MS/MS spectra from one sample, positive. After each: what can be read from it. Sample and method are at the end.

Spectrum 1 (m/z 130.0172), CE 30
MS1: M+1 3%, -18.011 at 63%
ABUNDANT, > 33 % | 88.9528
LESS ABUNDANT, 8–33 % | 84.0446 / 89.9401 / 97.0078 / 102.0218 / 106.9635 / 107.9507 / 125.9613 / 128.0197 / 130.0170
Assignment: Neutral losses: CO to 102.0218. Elutes at 39 s.

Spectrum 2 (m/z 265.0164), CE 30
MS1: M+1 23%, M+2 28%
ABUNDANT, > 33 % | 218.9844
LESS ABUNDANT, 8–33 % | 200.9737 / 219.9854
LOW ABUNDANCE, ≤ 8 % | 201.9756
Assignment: Reads as inorganic or metal-containing ion. Estimated probability 0.80. Elutes at 39 s.

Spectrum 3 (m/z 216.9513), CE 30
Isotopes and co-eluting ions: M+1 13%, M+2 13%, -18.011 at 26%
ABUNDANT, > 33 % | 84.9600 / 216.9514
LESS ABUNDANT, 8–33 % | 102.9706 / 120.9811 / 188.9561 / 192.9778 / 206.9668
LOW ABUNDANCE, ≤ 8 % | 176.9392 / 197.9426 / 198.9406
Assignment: Reads as inorganic or metal-containing ion. Estimated probability 0.80. Elutes at 39 s.

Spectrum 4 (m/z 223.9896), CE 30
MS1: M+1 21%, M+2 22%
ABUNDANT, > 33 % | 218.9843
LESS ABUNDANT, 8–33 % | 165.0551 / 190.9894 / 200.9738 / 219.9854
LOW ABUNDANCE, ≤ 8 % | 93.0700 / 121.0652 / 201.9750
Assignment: Reads as metal adduct ion. Estimated probability 0.58. Elutes at 39 s.

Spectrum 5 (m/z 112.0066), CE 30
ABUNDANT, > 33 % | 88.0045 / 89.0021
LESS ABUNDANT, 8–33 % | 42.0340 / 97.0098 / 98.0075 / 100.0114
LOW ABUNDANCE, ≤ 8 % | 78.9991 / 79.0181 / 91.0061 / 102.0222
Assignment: Unknown. Elutes at 39 s.

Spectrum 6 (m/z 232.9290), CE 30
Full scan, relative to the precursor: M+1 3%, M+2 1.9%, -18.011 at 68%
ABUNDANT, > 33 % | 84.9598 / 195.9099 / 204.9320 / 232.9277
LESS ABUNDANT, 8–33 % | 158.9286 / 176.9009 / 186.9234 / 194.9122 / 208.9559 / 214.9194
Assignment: Reads as inorganic or metal-containing ion. Estimated probability 0.80. Elutes at 39 s.

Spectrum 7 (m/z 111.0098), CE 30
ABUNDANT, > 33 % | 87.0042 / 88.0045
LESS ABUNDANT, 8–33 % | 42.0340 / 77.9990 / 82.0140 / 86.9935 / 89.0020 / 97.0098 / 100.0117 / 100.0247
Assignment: Not annotated. The spectrum may be mixed. Elutes at 39 s.

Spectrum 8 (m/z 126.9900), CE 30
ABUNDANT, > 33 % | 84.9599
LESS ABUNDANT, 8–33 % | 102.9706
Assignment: Reads as inorganic or metal-containing ion. Estimated probability 0.80. The spectrum may be mixed. Elutes at 39 s.

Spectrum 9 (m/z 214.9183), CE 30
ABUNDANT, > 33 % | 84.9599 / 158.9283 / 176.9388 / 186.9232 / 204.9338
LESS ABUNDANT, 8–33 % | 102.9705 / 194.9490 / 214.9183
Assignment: Reads as inorganic or metal-containing ion. Estimated probability 0.80. Elutes at 40 s.

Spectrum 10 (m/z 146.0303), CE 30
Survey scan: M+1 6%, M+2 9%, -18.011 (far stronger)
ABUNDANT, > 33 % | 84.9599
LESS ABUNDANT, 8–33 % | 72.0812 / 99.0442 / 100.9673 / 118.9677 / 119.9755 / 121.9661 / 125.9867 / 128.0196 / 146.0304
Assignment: Reads as inorganic or metal-containing ion. Estimated probability 0.80. Elutes at 40 s.

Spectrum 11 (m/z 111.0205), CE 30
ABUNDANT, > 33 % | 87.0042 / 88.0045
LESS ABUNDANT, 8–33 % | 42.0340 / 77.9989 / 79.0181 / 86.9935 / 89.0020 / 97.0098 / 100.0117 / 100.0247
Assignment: Unassigned. The spectrum may be mixed. Elutes at 40 s.

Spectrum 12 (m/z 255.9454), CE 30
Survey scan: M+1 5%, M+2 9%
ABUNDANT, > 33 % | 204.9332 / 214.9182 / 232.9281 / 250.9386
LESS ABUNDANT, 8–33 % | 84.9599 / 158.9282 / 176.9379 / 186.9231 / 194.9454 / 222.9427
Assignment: Reads as inorganic or metal-containing ion. Estimated probability 0.80. Elutes at 40 s.

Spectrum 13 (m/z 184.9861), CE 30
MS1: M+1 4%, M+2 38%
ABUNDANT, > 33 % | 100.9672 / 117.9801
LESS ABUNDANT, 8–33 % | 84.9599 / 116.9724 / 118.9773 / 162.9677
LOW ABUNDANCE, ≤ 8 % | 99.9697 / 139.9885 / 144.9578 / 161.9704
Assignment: Reads as inorganic or metal-containing ion. Estimated probability 0.80. Elutes at 40 s.

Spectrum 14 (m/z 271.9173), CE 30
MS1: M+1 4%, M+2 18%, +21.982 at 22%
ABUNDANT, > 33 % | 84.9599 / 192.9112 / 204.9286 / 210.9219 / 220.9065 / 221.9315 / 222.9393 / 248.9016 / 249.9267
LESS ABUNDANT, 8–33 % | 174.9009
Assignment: Reads as inorganic or metal-containing ion. Estimated probability 0.80. Elutes at 40 s.

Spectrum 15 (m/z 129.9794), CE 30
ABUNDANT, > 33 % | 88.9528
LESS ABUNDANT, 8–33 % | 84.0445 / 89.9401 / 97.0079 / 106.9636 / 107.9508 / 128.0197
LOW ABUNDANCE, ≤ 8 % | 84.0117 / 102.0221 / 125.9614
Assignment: Reads as nickel adduct ion (NiC3H6NO+). This scan alone may not settle the call. Estimated probability 0.90. The spectrum may be mixed. Elutes at 40 s.

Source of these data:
Organism or sample type: Chryseobacterium timonianum
Instrument: Thermo Orbitrap Exploris 120
Sample: material: sterilized milk culture; strain: isolate C5; method: positive ion mode; treatment: psychrophilic isolate inoculated, 6.5 C for 10 days; group: psychrophile; chromatography: Reversed phase; ACQUITY UPLC HSS T3 (150 x 2.1mm,1.8um)
Title: Community structure and metabolite profiles of psychrophiles and thermophiles in bovine raw milk from arid inland areas
